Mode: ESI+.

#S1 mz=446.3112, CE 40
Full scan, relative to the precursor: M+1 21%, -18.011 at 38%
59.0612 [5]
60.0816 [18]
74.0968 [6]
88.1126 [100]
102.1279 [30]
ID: Ranked ion formulas (unconfirmed): C23H44NO7+ (67% of fragment height); C24H40N5O3+ (74% of fragment height). Assuming C23H44NO7+: fragments: 102.1279 C6H16N+, 88.1126 C5H14N+, 74.0968 C4H12N+, 60.0816 C3H10N+. It comes off at 1056 s.

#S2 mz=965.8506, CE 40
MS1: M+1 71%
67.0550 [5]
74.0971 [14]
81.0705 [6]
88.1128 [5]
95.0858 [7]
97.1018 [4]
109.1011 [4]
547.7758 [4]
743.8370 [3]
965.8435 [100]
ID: Fragments with one fitting formula: 109.1011 C8H13+, 97.1018 C7H13+, 95.0858 C7H11+, 88.1128 C5H14N+, 81.0705 C6H9+, 74.0971 C4H12N+, 67.0550 C5H7+. It comes off at 1028 s.

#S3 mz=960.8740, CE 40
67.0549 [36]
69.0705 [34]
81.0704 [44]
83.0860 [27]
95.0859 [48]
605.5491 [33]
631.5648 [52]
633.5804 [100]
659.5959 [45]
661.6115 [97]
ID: Tentative composition C61H116NO6+. The spectrum may be mixed. It comes off at 1026 s.

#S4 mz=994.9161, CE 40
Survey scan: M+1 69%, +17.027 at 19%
71.0863 [36] "C5H11+"
81.0704 [19] "C6H9+"
83.0861 [13] "C6H11+"
85.1017 [35] "C6H13+"
88.1126 [24] "C5H14N+"
91.0547 [15] "C7H7+"
95.0859 [15] "C7H11+"
97.1015 [13] "C7H13+"
647.6321 [100] "C43H83O3+"
667.6002 [18]
ID: Tentative composition C65H120NO5+. Another ion of the same compound would help confirm this. It comes off at 1030 s.

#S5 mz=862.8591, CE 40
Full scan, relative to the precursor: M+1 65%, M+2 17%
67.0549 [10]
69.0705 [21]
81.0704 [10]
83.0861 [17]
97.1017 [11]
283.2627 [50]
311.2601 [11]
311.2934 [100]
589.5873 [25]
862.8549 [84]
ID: Fragments with one fitting formula: 97.1017 C7H13+, 83.0861 C6H11+, 81.0704 C6H9+, 69.0705 C5H9+, 67.0549 C5H7+. It comes off at 1042 s.

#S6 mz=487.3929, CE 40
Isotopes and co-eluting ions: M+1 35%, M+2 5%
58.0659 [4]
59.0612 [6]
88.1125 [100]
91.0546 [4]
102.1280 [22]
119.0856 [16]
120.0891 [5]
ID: Fragments with one fitting formula: 119.0856 C9H11+, 102.1280 C6H16N+, 88.1125 C5H14N+, 59.0612 C2H7N2+. Ranked ion formulas (unconfirmed): C27H55N2O3S+ (83% of fragment height). It comes off at 1052 s.

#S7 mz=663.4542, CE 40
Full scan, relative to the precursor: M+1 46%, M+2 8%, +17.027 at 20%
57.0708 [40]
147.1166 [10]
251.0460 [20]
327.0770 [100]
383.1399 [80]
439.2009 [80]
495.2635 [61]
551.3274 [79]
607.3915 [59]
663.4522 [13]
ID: Losses from the precursor: C4H8 to 607.3915. Fragments with one fitting formula: 147.1166 C11H15+, 57.0708 C4H9+. It comes off at 1061 s.

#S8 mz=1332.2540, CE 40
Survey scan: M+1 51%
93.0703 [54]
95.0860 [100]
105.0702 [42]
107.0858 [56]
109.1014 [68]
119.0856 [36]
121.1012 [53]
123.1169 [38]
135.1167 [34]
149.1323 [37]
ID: Fragments with one fitting formula: 149.1323 C11H17+, 135.1167 C10H15+, 123.1169 C9H15+, 121.1012 C9H13+, 119.0856 C9H11+, 109.1014 C8H13+, 107.0858 C8H11+, 105.0702 C8H9+, 95.0860 C7H11+, 93.0703 C7H9+. It comes off at 1073 s.

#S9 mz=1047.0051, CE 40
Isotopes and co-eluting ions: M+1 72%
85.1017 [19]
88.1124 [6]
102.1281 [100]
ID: Fragments with one fitting formula: 102.1281 C6H16N+, 88.1124 C5H14N+, 85.1017 C6H13+. It comes off at 1041 s.

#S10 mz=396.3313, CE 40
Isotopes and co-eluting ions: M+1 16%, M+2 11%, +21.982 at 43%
57.0707 [42] "C4H9+"
71.0862 [31] "C5H11+"
85.1017 [20] "C6H13+"
88.1127 [29]
89.0601 [94] "C4H9O2+"
102.1280 [21]
120.9765 [17]
133.0860 [61] "C6H13O3+"
239.1474 [100]
379.3045 [23] "C20H43O6+ loss of NH3"
ID: Composition C20H46NO6+; not identified further. Likely class: Organooxygen compounds. It comes off at 1064 s.

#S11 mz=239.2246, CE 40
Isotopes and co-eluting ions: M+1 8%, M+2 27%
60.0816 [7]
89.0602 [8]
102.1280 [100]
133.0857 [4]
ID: Fragments with one fitting formula: 102.1280 C6H16N+, 60.0816 C3H10N+. It comes off at 1049 s.

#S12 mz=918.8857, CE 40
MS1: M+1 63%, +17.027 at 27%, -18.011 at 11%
67.0550 [16] "C5H7+"
71.0863 [48] "C5H11+"
81.0704 [16] "C6H9+"
85.1018 [25] "C6H13+"
88.1127 [16]
603.5352 [16]
617.5874 [27] "C41H77O3+"
619.6003 [25]
621.6172 [100] "C41H81O3+"
645.6165 [37] "C43H81O3+"
ID: Likely formula C59H112O5 ([M+NH4]+, ion C59H116NO5+). Likely class: Glycerolipids. It comes off at 1036 s.

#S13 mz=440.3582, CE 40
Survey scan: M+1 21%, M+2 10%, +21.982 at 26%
57.0707 [22] "C4H9+"
71.0862 [21] "C5H11+"
85.1017 [16] "C6H13+"
88.1126 [67]
89.0601 [100] "C4H9O2+"
102.1282 [38]
133.0859 [38] "C6H13O3+"
177.1119 [17] "C8H17O4+"
283.1747 [63] "C12H27O7+ loss of C10H23N"
423.3269 [14]
ID: Tentative composition C22H50NO7+. Likely class: Organooxygen compounds. It comes off at 1034 s.

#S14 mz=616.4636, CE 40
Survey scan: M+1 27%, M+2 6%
57.0707 [26] "C4H9+"
71.0862 [19] "C5H11+"
85.1018 [25] "C6H13+"
88.1126 [55]
89.0602 [100] "C4H9O2+"
102.1283 [18]
133.0855 [64] "C6H13O3+"
177.1121 [17] "C8H17O4+"
292.6889 [14]
601.7512 [17]
ID: Tentative composition C30H66NO11+. It comes off at 1035 s.

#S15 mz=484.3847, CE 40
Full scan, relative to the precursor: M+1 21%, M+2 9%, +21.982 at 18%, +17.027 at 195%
57.0707 [23] "C4H9+"
60.0815 [12]
71.0862 [19] "C5H11+"
85.1017 [19] "C6H13+"
88.1125 [97]
89.0602 [100] "C4H9O2+"
102.1281 [35]
133.0859 [57] "C6H13O3+"
177.1125 [14] "C8H17O4+"
327.2004 [42] "C14H31O8+ loss of C10H23N"
ID: Tentative composition C24H54NO8+. Likely class: Organooxygen compounds. It comes off at 1036 s.

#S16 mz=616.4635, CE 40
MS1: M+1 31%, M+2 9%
57.0705 [26] "C4H9+"
71.0862 [23] "C5H11+"
73.0654 [15] "C4H9O+"
85.1017 [30] "C6H13+"
88.1125 [75]
89.0602 [100] "C4H9O2+"
102.1280 [31]
133.0860 [53] "C6H13O3+"
177.1113 [22]
459.2803 [14] "C20H43O11+ loss of C10H23N"
ID: Tentative composition C30H66NO11+. It comes off at 1067 s.

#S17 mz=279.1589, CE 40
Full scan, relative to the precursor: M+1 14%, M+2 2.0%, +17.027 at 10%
57.0708 [19] "C4H9+"
69.0706 [6] "C5H9+"
81.0706 [4] "C6H9+ loss of C10H14O4"
149.0231 [100] "C8H5O3+ loss of C8H18O"
219.0568 [10]
ID: [M+H]+ of C16H22O4; probably Dibutyl phthalate, CCCCOC(=O)c1ccccc1C(=O)OCCCC or a near isomer. Likely class: Benzene and substituted derivatives. It comes off at 1046 s.
Ranked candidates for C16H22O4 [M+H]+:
- 80% Dibutyl phthalate, CCCCOC(=O)c1ccccc1C(=O)OCCCC
- 6% Diisobutyl phthalate, CC(C)COC(=O)c1ccccc1C(=O)OCC(C)C
- 14% none of these

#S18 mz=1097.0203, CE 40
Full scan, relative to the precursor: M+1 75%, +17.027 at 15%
79.0548 [22] "C6H7+"
81.0704 [51] "C6H9+"
83.0861 [17] "C6H11+"
93.0703 [20] "C7H9+"
95.0860 [53] "C7H11+"
109.1015 [17] "C8H13+"
121.1013 [15] "C9H13+"
601.5197 [90]
797.7369 [83] "C53H97O4+"
799.7499 [100]
ID: Composition C71H134NO6+; not identified further. Likely class: Glycerolipids. It comes off at 1063 s.

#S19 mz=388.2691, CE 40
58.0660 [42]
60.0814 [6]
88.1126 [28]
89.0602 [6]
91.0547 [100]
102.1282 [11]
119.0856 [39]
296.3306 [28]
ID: Ranked ion formulas (unconfirmed): C20H38NO6+ (77% of fragment height). Assuming C20H38NO6+: fragment formulas: 119.0856 C9H11+, 102.1282 C6H16N+, 91.0547 C7H7+, 89.0602 C4H9O2+, 88.1126 C5H14N+, 60.0814 C3H10N+, 58.0660 C3H8N+. The spectrum may be mixed. It comes off at 1073 s.

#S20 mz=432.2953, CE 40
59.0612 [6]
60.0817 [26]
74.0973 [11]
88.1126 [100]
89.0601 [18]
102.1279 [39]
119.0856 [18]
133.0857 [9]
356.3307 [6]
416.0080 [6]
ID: Ranked ion formulas (unconfirmed): C22H42NO7+ (80% of fragment height). Assuming C22H42NO7+: assigned ions: 133.0857 C6H13O3+, 119.0856 C9H11+, 102.1279 C6H16N+, 89.0601 C4H9O2+, 88.1126 C5H14N+, 74.0973 C4H12N+, 60.0817 C3H10N+. The spectrum may be mixed. It comes off at 1051 s.

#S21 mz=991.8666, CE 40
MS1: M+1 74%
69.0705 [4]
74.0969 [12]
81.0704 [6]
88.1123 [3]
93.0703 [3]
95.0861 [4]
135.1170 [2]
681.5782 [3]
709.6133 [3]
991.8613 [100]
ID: Fragments with one fitting formula: 135.1170 C10H15+, 95.0861 C7H11+, 93.0703 C7H9+, 88.1123 C5H14N+, 81.0704 C6H9+, 74.0969 C4H12N+, 69.0705 C5H9+. It comes off at 1026 s.

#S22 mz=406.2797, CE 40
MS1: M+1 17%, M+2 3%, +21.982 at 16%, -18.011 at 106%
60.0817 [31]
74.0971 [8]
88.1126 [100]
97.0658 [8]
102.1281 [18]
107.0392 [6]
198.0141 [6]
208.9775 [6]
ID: Fragments with one fitting formula: 102.1281 C6H16N+, 97.0658 C6H9O+, 88.1126 C5H14N+, 74.0971 C4H12N+, 60.0817 C3H10N+. Ranked ion formulas (unconfirmed): C20H40NO7+ (78% of fragment height). It comes off at 1048 s.

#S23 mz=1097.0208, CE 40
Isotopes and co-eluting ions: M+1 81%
85.1017 [16] "C6H13+"
102.1280 [100]
ID: Tentative composition C71H134NO6+. It comes off at 1026 s.

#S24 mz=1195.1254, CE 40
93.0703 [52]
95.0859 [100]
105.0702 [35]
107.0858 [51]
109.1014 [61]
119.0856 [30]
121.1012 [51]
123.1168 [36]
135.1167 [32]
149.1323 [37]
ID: Fragments with one fitting formula: 149.1323 C11H17+, 135.1167 C10H15+, 123.1168 C9H15+, 121.1012 C9H13+, 119.0856 C9H11+, 109.1014 C8H13+, 107.0858 C8H11+, 105.0702 C8H9+, 95.0859 C7H11+, 93.0703 C7H9+. It comes off at 1047 s.

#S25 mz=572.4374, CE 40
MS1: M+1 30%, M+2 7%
57.0706 [21] "C4H9+"
60.0814 [18]
71.0862 [16] "C5H11+"
85.1016 [15] "C6H13+"
88.1127 [75]
89.0602 [100] "C4H9O2+"
102.1279 [24]
133.0858 [68] "C6H13O3+"
177.1110 [14]
415.2556 [14] "C18H39O10+ loss of C10H23N"
ID: Composition C28H62NO10+; not identified further. Likely class: Organooxygen compounds. This scan alone may not settle the call. It comes off at 1057 s.

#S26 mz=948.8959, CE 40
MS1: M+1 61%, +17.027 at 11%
67.0549 [52] "C5H7+"
69.0706 [45] "C5H9+"
71.0862 [44] "C5H11+"
81.0705 [60] "C6H9+"
95.0859 [71] "C7H11+"
577.5163 [68]
605.5506 [44] "C39H73O4+"
647.5963 [60] "C42H79O4+"
649.6109 [100]
675.6281 [97] "C44H83O4+"
ID: Composition C60H118NO6+; not identified further. It comes off at 1033 s.

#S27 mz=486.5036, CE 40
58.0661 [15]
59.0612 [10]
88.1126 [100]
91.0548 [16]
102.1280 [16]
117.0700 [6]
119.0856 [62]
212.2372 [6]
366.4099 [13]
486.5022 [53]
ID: Ranked ion formulas (unconfirmed): C34H64N+ (81% of fragment height). Assuming C34H64N+: assigned ions: 366.4099 C25H52N+, 212.2372 C14H30N+, 119.0856 C9H11+, 117.0700 C9H9+, 102.1280 C6H16N+, 91.0548 C7H7+, 88.1126 C5H14N+, 58.0661 C3H8N+. The spectrum may be mixed. It comes off at 1071 s.

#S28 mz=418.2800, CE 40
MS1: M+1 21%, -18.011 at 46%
60.0817 [29] "C3H10N+"
73.0240 [5]
74.0969 [10] "C4H12N+"
88.1126 [100] "C5H14N+"
102.1279 [35] "C6H16N+"
217.0674 [5]
ID: Tentative composition C21H40NO7+. It comes off at 1072 s.

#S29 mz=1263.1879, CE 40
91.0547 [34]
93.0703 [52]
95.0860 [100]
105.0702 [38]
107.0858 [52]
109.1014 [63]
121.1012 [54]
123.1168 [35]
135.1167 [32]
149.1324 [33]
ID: Fragments with one fitting formula: 149.1324 C11H17+, 135.1167 C10H15+, 123.1168 C9H15+, 121.1012 C9H13+, 109.1014 C8H13+, 107.0858 C8H11+, 105.0702 C8H9+, 95.0860 C7H11+, 93.0703 C7H9+, 91.0547 C7H7+. Commonly read as 91.0547 (benzyl or tropylium), though other structures fit. It comes off at 1060 s.

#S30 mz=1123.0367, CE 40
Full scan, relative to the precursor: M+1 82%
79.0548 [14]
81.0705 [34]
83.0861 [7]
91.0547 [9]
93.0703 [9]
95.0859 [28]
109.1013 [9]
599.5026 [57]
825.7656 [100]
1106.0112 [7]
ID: Composition C73H136NO6+; not identified further. It comes off at 1064 s.

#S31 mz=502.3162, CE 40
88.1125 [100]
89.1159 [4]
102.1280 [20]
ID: Tentative composition C29H44NO6+. The call may need more than this one scan. The spectrum may be mixed. It comes off at 1050 s.

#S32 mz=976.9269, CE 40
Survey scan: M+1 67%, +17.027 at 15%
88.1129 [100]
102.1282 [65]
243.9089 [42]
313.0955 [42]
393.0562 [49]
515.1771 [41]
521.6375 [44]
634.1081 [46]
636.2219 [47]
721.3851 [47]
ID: Tentative composition C62H122NO6+. It comes off at 1028 s.

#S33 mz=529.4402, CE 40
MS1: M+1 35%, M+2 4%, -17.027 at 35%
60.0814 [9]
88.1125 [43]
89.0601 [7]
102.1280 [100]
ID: Fragments with one fitting formula: 102.1280 C6H16N+, 89.0601 C4H9O2+, 88.1125 C5H14N+, 60.0814 C3H10N+. Ranked ion formulas (unconfirmed): C30H61N2O3S+ (74% of fragment height). It comes off at 1048 s.

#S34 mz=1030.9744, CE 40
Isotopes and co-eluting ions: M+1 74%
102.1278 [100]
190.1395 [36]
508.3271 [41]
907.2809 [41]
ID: Tentative composition C66H128NO6+. This scan alone may not settle the call. Much of the strong signal is not assigned to this ion. It comes off at 1038 s.

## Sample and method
Source: Mus musculus
Acquired on: Thermo Q Exactive Plus Orbitrap
Study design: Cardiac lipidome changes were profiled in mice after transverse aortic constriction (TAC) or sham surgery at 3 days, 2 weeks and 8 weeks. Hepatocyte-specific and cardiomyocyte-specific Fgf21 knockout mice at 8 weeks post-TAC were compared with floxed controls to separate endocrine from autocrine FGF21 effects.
Time: 3 days post-surgery
Genotype: Fgf21 floxed control (wild type)
Treatment: sham surgery (control)
Material: heart
Method: positive ion mode, reversed phase C18
Title: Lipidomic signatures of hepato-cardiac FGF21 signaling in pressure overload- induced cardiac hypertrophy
